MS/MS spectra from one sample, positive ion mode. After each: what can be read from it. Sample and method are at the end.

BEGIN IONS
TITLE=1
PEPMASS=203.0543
55.0176 61 C3H3O+
59.0133 100 C2H3O2+
115.0371 13
128.0694 10
137.0601 11
138.0543 8
143.0325 39 C6H7O4+
160.9402 9
161.0451 8
161.0598 8
END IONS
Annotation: Ion formula probably C8H11O6+. It comes off at 2.8 min.
Ranked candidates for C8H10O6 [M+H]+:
  0.09 O=C1OC(C(O)CO)C2=C1OCCO2
  0.07 (2-hydroxy-2-prop-2-enoylperoxyethyl) prop-2-enoate, C=CC(=O)OCC(O)OOC(=O)C=C
  0.07 3,5-dioxooctanedioic acid, O=C(O)CCC(=O)CC(=O)CC(=O)O
  0.07 dimethyl 5-oxooxolane-2,3-dicarboxylate, COC(=O)C1CC(=O)OC1C(=O)OC
  0.70 none of these

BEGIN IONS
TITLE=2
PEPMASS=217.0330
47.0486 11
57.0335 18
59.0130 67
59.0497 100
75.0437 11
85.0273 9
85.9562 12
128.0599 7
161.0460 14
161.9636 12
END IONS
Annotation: Ion formula probably C8H9O7+. It comes off at 2.8 min.

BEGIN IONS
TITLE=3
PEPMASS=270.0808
58.0649 7
59.0134 15 C2H3O2+
59.0492 9 C3H7O+
77.0383 7 C6H5+
78.9852 6
103.0377 11 C4H7O3+
131.0335 23 C5H7O4+
161.0430 54 C6H9O5+
217.0338 100 C8H9O7+
218.0366 10
END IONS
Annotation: Likely formula C8H12O9 ([M+NH4]+, ion C8H16NO9+). It comes off at 2.9 min.

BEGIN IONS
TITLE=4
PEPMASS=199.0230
108.0797 9
108.9568 15
120.9556 9
128.9466 15
129.9532 8
132.9758 10 C3HO6+
146.9632 12
153.0187 100 C7H5O4+
158.9602 12
171.0269 8
END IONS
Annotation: Composition C8H7O6+; not identified further. This scan alone may not settle the call. It comes off at 3.2 min.

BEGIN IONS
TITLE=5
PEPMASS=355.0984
69.0342 4 C4H5O+
103.0538 4 C8H7+
192.0406 26 C10H8O4+•
193.0450 13
200.0456 4 C12H8O3+•
205.0467 5 C9H10NaO4+
324.0775 6
326.0976 8 C13H19NaO8+•
353.1436 5
355.0988 100 C14H20NaO9+ (precursor)
END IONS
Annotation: Likely formula C14H20O9 ([M+Na]+, ion C14H20NaO9+). It comes off at 3.4 min.
Ranked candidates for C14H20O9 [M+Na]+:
  0.17 COc1ccc(O)c(OC2OC(CO)C(O)C(O)C2O)c1OC
  0.10 COc1c(OC2OC(CO)C(O)C(O)C2O)ccc(CO)c1O
  0.06 Koaburaside, COc1cc(OC2OC(CO)C(O)C(O)C2O)cc(OC)c1O
  0.67 none of these

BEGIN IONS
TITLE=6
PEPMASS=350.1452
65.0386 10 C5H5+
85.0294 11
93.0330 17 C6H5O+
111.0447 41 C6H7O2+
111.0719 10
127.0368 10
139.0391 50 C7H7O3+
140.0429 10
145.0484 23 C6H9O4+
171.0645 100 C8H11O4+
END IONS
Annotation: Likely formula C14H20O9 ([M+NH4]+, ion C14H24NO9+). This scan alone may not settle the call. It comes off at 3.4 min.
Ranked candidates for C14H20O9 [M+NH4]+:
  0.28 Koaburaside, COc1cc(OC2OC(CO)C(O)C(O)C2O)cc(OC)c1O
  0.11 COc1ccc(O)c(OC2OC(CO)C(O)C(O)C2O)c1OC
  0.08 COc1cc(OC2OC(CO)C(O)C(O)C2O)cc(O)c1OC
  0.03 COc1cccc(OOC2OC(CO)C(O)C(O)C2O)c1OC
  0.50 none of these

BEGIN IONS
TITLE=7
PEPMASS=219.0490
45.0333 30 C2H5O+
61.0292 47
71.0123 84 C3H3O2+
72.0438 22
75.0441 67 C3H7O2+
89.0233 50 C3H5O3+
90.0550 35
103.0388 86 C4H7O3+
159.0294 100
187.0215 20
END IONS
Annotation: Ion formula probably C8H11O7+. This scan alone may not settle the call. It comes off at 3.4 min.

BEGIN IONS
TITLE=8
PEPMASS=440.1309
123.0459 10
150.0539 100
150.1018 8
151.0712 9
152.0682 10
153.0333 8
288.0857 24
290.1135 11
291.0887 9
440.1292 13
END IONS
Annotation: Small ions: 150.1018 C8H12N3+. Candidate ion formulas, none certain: C15H26N3O10S+ (score 0.24, explains 88%). It comes off at 3.8 min.

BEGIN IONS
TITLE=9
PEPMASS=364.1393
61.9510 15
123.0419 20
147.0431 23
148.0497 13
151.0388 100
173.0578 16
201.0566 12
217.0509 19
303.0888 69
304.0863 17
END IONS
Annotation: Ion formula probably C18H22NO7+. This scan alone may not settle the call. It comes off at 4.2 min.

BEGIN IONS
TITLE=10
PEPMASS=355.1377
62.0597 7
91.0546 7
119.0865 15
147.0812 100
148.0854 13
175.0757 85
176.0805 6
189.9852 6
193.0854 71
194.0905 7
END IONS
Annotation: Losses from the precursor: C6H10O5 to 193.0854, C6H12O6 to 175.0757. Small ions: 91.0546 C7H7+, 62.0597 C2H8NO+. It comes off at 4.2 min.

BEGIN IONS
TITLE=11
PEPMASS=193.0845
49.0025 10
68.9969 11 C3HO2+
103.0532 18 C8H7+
119.0825 10
131.0490 23 C9H7O+
140.0581 40
147.0797 100 C10H11O+
148.0824 12
175.0760 63
188.9202 10
END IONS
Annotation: Likely formula C11H12O3 ([M+H]+, ion C11H13O3+). This scan alone may not settle the call. It comes off at 4.2 min.

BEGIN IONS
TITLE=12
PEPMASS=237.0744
77.0378 24 C6H5+
91.0544 38 C7H7+
115.0533 61 C9H7+
117.0698 26 C9H9+
145.0632 17
155.0598 14
173.0603 35
174.0626 14
201.0541 100 C12H9O3+
219.0659 58
END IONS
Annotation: Ion formula probably C12H13O5+. This spectrum alone may not be enough to confirm it. It comes off at 4.2 min.

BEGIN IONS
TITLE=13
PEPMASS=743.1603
123.0453 21
139.0386 100 C7H7O3+
163.0391 40 C9H7O3+
179.0370 21 C6H11O4S+
245.0464 18 C10H13O5S+
283.0600 26 C16H11O5+
287.0561 26 C12H15O6S+
299.0528 18
439.1048 14
743.1671 40 C35H35O16S+ (precursor)
END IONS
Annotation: Ion formula probably C35H35O16S+. This scan alone may not settle the call. It comes off at 4.3 min.

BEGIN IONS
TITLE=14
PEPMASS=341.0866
78.0416 7
85.0295 8
87.0446 7 C4H7O2+
123.0428 19 C7H7O2+
133.0275 8 C8H5O2+
135.0424 6
144.9582 6
179.0337 100 C9H7O4+
180.0360 23
181.0376 7
END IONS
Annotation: Ion formula probably C15H17O9+. This scan alone may not settle the call. It comes off at 4.3 min.
Ranked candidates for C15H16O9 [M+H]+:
  0.11 Esculin, O=c1ccc2cc(OC3OC(CO)C(O)C(O)C3O)c(O)cc2o1
  0.06 O=c1ccc2c(O)cc(OC3OC(CO)C(O)C(O)C3O)cc2o1
  0.06 Daphnin, O=c1ccc2ccc(OC3OC(CO)C(O)C(O)C3O)c(O)c2o1
  0.77 none of these

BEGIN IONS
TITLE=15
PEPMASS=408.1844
85.0359 5
167.0699 100 C9H11O3+
168.0736 10
181.0870 7
211.0977 22 C14H13NO+•
212.0997 5
229.1058 13 C11H17O5+
END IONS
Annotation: Composition C17H30NO10+; not identified further. This scan alone may not settle the call. It comes off at 4.3 min.

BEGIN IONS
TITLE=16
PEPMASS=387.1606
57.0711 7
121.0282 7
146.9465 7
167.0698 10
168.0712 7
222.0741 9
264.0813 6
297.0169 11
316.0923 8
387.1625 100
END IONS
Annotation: Composition C16H28NaO9+; not identified further. Another ion of the same compound would help confirm this. It comes off at 4.3 min.

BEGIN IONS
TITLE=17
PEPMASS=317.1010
102.0905 37
115.0534 23 C9H7+
135.0437 36 C8H7O2+
203.0702 100 C12H11O3+
214.0605 29
215.0669 20
227.0690 64 C14H11O3+
229.0851 20 C14H13O3+
257.0802 29 C15H13O4+
299.0972 19
END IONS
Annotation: Likely formula C17H16O6 ([M+H]+, ion C17H17O6+). It comes off at 4.4 min.

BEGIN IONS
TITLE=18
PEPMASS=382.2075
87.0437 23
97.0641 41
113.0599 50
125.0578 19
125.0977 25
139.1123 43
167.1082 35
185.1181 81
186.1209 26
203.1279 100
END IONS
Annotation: Ion formula probably C16H32NO9+. This scan alone may not settle the call. It comes off at 4.4 min.

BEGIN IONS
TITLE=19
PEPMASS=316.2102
62.0613 11
81.0712 9
84.0809 17 C5H10N+
102.0910 100 C5H12NO+
103.0931 6
123.1135 12
193.1423 10 C9H21O4+
203.0694 9
257.0751 6
316.2141 19 C16H30NO5+ (precursor)
END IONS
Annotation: Likely formula C16H29NO5 ([M+H]+, ion C16H30NO5+). It comes off at 4.4 min.
Ranked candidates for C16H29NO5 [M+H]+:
  0.20 COC(=O)CCC(=O)OCCN1C(C)(C)CC(O)CC1(C)C
  0.06 C=C(CC(=O)OC)OOCCN1C(C)(C)CC(O)CC1(C)C
  0.74 none of these

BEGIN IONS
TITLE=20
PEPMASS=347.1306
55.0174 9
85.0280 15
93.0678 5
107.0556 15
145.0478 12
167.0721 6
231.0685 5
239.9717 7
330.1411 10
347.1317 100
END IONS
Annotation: Ion formula probably C15H23O9+. This scan alone may not settle the call. It comes off at 4.5 min.

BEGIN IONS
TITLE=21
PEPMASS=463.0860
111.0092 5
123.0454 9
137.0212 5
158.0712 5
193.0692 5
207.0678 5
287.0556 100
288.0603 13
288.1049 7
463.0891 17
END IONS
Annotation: Composition C21H19O12+; not identified further. This scan alone may not settle the call. It comes off at 4.6 min.

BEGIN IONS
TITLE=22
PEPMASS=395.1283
85.0286 16 C4H5O2+
95.0472 11 C4H8NaO+
123.0759 10
135.0821 9
137.0604 9
190.0627 15 C11H10O3+•
202.0622 9
232.0697 11 C11H13NaO4+•
235.0605 100 C12H11O5+
395.1323 47 C17H24NaO9+ (precursor)
END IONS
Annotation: Ion formula probably C17H24NaO9+. This scan alone may not settle the call. It comes off at 4.8 min.
Ranked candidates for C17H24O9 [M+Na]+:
  0.10 1-[(pentanoyl)-phloroglucinyl]-glucopyranoside, CCCCC(=O)c1c(O)cc(O)cc1OC1OC(CO)C(O)C(O)C1O
  0.03 COc1cccc(OC)c1CCC(=O)OC1OC(CO)C(O)C(O)C1O
  0.87 none of these

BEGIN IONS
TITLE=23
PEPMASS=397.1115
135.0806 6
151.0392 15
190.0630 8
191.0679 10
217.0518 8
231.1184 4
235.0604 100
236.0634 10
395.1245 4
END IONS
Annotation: Losses from the precursor: C6H10O5 to 235.0604. Small ions: 135.0806 C9H11O+. It comes off at 4.8 min.

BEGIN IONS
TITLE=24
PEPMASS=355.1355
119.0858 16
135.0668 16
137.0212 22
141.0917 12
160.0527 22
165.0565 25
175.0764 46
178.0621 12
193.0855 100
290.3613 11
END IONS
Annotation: Composition C17H23O8+; not identified further. This scan alone may not settle the call. It comes off at 4.9 min.

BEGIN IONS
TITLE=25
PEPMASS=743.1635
123.0436 29 C7H7O2+
139.0387 100 C7H7O3+
140.0435 27
153.0209 11 C4H9O4S+
163.0378 16 C9H7O3+
284.0692 12 C13H16O5S+•
301.0706 41 C16H13O6+
302.0797 15 C13H18O6S+•
407.1669 13
439.1057 15
END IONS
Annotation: Ion formula probably C35H35O16S+. This scan alone may not settle the call. It comes off at 5.1 min.

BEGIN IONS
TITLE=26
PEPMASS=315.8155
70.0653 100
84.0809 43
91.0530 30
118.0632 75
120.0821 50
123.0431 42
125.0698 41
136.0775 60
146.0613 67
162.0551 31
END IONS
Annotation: Small ions: 84.0809 C5H10N+, 70.0653 C4H8N+. Often a marker: 84.0809 (lysine or pipecolate immonium), 70.0653 (proline immonium); isomers are possible. It comes off at 5.2 min.

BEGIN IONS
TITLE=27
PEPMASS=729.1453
153.0182 100 C7H5O4+
163.0397 17
247.0591 23 C13H11O5+
259.0603 19 C14H11O5+
271.0631 23
287.0577 19
407.0783 11
409.0927 13
411.1078 14 C22H19O8+
419.0789 11
END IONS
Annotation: Likely formula C37H28O16 ([M+H]+, ion C37H29O16+). It comes off at 5.3 min.

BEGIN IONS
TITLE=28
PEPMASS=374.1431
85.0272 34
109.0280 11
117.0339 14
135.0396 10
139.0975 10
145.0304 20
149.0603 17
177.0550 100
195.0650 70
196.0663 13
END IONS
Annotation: Composition C16H24NO9+; not identified further. This scan alone may not settle the call. It comes off at 5.3 min.

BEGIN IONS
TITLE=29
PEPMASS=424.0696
88.0387 13 C3H6NO2+
139.0378 11 C7H7O3+
153.0174 100 C7H5O4+
154.0212 13
233.9707 12 C8H6Cl2NO3+
240.0329 34 C12H12Cl2N+
271.0019 16
317.0109 11 C17H11Cl2O2+
319.0264 16 C17H13Cl2O2+
406.0641 14
END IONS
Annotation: Ion formula probably C20H20Cl2NO5+. It comes off at 5.6 min.

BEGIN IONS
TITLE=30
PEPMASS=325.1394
55.0172 13 C3H3O+
81.0331 12 C5H5O+
118.0642 18 C8H8N+
145.0759 34 C9H9N2+
147.0907 14 C9H11N2+
163.0821 10
173.0713 31 C10H9N2O+
175.0842 16
191.0800 100 C10H11N2O2+
307.1296 28
END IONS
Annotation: Likely formula C15H20N2O6 ([M+H]+, ion C15H21N2O6+). This scan alone may not settle the call. It comes off at 5.7 min.
Ranked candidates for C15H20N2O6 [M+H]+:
  0.34 Quinoxalinedione + 2Methyl +, Cc1cc2[nH]c(=O)c(=O)n(CC(O)C(O)C(O)CO)c2cc1C
  0.07 Cc1cc2[nH]c(=O)c(=O)n(C(O)C(O)C(O)CCO)c2cc1C (in silico)
  0.59 none of these

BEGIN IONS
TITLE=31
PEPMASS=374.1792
100.8842 8
122.0376 11
136.0611 8
137.0589 100 C8H9O2+
146.0675 12
172.9690 7
179.1031 9
195.1023 8
282.0627 9
355.0697 6
END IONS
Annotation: Ion formula probably C17H28NO8+. It comes off at 5.9 min.
Ranked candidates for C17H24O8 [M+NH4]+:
  0.14 Zingerone I(2)-glucopyranoside, COc1cc(CCC(C)=O)ccc1OC1OC(CO)C(O)C(O)C1O
  0.04 COc1cc(CCC(=O)CC2OC(CO)C(O)C(O)C2O)ccc1O
  0.82 none of these

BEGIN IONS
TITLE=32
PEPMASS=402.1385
135.0445 7 C8H7O2+
137.0232 25 C7H5O3+
153.0529 16
163.0390 41 C9H7O3+
164.0426 14
177.0543 100 C10H9O3+
178.0584 8
205.0492 24 C11H9O4+
223.0591 57 C11H11O5+
224.0611 19
END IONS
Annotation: Likely formula C17H20O10 ([M+NH4]+, ion C17H24NO10+). This scan alone may not settle the call. It comes off at 6.0 min.

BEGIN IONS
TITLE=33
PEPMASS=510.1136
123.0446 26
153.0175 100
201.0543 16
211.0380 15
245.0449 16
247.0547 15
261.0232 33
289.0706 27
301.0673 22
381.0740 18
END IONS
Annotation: Not annotated. It comes off at 6.0 min.

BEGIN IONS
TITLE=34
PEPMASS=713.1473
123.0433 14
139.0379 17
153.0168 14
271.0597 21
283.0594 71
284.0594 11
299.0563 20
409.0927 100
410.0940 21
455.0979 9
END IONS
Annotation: Likely formula C37H28O15 ([M+H]+, ion C37H29O15+). It comes off at 6.1 min.

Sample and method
Source: Nepenthes x ventrata
Mass spectrometer: Bruker Daltonics maXis series
Method: concentrated injection, positive mode
Treatment: fed Drosophila melanogaster
Extract: polar (methanol buffer)
Material: leaf blade
Time: 72 h
Project: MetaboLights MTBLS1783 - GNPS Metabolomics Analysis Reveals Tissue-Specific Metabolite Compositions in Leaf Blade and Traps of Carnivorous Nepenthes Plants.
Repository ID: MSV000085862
